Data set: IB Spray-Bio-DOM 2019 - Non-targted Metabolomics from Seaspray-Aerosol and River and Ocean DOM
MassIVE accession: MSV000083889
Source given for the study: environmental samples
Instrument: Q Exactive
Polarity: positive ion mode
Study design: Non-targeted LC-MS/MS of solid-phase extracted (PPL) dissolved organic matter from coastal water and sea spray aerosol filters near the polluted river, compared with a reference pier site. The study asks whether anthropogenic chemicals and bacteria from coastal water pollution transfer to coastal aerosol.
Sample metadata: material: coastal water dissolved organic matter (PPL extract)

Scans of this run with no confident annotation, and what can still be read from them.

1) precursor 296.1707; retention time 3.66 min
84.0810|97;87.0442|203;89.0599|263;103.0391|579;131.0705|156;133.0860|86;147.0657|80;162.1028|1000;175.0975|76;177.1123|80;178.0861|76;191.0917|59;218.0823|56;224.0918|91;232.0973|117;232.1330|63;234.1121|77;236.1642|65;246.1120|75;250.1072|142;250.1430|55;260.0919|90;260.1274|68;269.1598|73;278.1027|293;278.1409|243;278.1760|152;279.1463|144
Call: Tentative composition C12H26NO7+.

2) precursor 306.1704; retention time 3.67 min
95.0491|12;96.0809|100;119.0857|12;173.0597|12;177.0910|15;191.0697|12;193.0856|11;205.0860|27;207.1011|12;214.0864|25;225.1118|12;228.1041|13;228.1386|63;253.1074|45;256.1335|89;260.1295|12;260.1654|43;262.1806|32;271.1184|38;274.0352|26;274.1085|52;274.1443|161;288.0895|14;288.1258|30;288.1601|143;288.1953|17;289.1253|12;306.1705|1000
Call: Mass differences fit H2O to 288.1601, CH4O to 274.1443, CO2 to 262.1806, CH2O2 to 260.1654. Likely formula C17H23NO4 ([M+H]+, ion C17H24NO4+). Estimated probability 0.88.

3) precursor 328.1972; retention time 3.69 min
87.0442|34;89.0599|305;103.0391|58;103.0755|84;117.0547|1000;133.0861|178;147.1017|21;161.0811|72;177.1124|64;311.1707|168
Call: Mass differences fit NH3 to 311.1707. [M+NH4]+ of C13H26O8, probably COC(=O)COCCOCCOCCOCCOCCO. Class: Carboxylic acids and derivatives. Estimated probability 0.73.
Ranked candidates for C13H26O8 [M+NH4]+: COC(=O)COCCOCCOCCOCCOCCO 0.73 | not listed 0.27
